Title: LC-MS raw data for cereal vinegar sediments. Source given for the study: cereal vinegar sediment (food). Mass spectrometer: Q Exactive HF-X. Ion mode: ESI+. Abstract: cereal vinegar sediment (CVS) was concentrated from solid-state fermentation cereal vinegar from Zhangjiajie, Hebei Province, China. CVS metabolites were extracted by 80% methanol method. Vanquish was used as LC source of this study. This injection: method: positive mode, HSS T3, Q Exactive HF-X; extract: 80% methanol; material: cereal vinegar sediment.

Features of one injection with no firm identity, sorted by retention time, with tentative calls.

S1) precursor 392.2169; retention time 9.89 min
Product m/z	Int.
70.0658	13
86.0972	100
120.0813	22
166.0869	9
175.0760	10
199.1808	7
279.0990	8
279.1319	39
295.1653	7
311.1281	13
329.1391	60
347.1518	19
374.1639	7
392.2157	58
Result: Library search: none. Formula: undetermined. Small ions: 120.0813 C8H10N+, 86.0972 C5H12N+, 70.0658 C4H8N+.

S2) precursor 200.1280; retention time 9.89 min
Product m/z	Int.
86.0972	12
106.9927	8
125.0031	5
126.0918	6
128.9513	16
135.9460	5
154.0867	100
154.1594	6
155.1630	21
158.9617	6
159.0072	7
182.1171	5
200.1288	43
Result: Ion C10H18NO3+, likely [M+H]+ of C10H17NO3; structure open. Confidence 0.84.

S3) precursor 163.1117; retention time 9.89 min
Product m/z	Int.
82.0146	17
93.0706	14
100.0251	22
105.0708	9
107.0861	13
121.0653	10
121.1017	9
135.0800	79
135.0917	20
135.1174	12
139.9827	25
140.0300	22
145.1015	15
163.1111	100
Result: Ion formula C11H15O+; adduct and structure open.
